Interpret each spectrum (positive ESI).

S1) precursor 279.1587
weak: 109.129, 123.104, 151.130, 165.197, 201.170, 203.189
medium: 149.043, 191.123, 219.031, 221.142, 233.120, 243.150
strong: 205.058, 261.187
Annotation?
The ion is C16H23O4+. This scan alone may not settle the call. Much of the strong signal is not assigned to this ion. Retention 2.6 min.

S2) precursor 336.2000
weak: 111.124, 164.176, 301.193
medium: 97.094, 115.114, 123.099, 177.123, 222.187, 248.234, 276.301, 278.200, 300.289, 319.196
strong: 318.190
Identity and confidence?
Precursor loses H2O to 318.190. No formula scored well. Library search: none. Retention 0.2 min.

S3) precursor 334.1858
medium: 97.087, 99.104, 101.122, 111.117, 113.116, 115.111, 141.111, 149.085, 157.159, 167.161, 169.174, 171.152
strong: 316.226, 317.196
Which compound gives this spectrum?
By mass alone: 157.159 C10H21O+, 111.117 C8H15+. No formula scored well. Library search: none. Retention 0.8 min.

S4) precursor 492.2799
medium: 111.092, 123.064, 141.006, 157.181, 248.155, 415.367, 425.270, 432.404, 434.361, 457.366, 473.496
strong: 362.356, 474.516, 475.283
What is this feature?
The ion is C23H42NO10+. This scan alone may not settle the call. Much of the strong signal is not assigned to this ion. Retention 1.9 min.

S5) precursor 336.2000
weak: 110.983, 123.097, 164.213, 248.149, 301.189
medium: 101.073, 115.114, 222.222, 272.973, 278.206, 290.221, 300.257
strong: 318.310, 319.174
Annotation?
Precursor loses NH3 to 319.174. No formula scored well. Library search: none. Retention 1.3 min.

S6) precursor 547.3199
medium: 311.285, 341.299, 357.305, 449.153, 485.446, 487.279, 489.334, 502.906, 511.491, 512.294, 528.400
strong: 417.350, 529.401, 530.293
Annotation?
Precursor loses NH3 to 530.293. No formula scored well. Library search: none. Retention 1.5 min.

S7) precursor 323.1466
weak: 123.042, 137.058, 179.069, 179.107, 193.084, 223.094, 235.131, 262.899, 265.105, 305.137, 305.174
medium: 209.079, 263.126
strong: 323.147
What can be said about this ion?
Likely formula C15H24O6 ([M+Na]+, ion C15H24NaO6+). Confidence 0.75. Retention 2.7 min.
Assigned peaks: 323.147 precursor; 305.137 C15H22NaO5+ loss of H2O; 265.105 C12H18NaO5+ loss of C3H6O; 263.126 C13H20NaO4+ loss of C2H4O2; 235.131 C12H20NaO3+ loss of C3H4O3; 223.094 C10H16NaO4+; 209.079 C9H14NaO4+; 193.084 C9H14NaO3+; 179.107 C11H15O2+; 179.069 C8H12NaO3+; 137.058 C6H10NaO2+; 123.042 C5H8NaO2+

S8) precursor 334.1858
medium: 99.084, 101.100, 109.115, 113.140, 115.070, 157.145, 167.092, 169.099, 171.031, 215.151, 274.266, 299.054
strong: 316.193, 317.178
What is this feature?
By mass alone: 167.092 C6H15O5+, 157.145 C7H17N4+. No formula scored well. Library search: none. Retention 2.0 min.

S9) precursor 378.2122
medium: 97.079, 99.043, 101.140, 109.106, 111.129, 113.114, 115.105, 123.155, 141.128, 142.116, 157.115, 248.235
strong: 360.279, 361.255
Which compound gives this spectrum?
By mass alone: 141.128 C9H17O+. No formula scored well. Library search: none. Retention 2.4 min.

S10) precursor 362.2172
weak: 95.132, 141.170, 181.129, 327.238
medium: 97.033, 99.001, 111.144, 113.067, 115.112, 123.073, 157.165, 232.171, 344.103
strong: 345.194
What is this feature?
By mass alone: 115.112 C7H15O+. No formula scored well. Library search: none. Retention 0.4 min.

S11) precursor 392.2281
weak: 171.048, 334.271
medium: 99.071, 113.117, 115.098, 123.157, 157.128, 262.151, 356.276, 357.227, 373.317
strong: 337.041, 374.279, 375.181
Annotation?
By mass alone: 115.098 C4H11N4+. No formula scored well. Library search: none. Retention 2.4 min.

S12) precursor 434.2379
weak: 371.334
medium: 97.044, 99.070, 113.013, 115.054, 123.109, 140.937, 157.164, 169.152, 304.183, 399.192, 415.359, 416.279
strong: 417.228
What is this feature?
Best ion formula, uncertain: C20H36NO9+. This scan alone may not settle the call. Much of the strong signal is not assigned to this ion. Retention 1.9 min.

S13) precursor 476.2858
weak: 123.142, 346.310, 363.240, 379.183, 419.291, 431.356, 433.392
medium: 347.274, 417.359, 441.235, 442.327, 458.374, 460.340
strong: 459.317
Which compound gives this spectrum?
Best ion formula, uncertain: C23H42NO9+. This scan alone may not settle the call. Much of the strong signal is not assigned to this ion. Retention 2.1 min.

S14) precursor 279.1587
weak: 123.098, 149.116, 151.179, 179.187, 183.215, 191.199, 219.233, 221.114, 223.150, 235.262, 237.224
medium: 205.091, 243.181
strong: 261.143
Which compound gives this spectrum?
Best ion formula, uncertain: C16H23O4+. Much of the strong signal is not assigned to this ion. Retention 1.3 min.

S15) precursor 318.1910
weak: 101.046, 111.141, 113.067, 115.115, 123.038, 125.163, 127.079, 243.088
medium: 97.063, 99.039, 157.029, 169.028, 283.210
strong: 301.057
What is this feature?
The ion is C15H28NO6+. This scan alone may not settle the call. Much of the strong signal is not assigned to this ion. Retention 2.6 min.

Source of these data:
Sample origin: Homo sapiens
Acquired on: LTQ Orbitrap Velos
Run details: treatment: mock infection (no virus); material: hepatocarcinoma cell line cells; time: 0 h; extract: chloroform/methanol lipid phase (MPLEx); method: lipidomics LC-MS/MS positive mode, LTQ Orbitrap Velos
Project: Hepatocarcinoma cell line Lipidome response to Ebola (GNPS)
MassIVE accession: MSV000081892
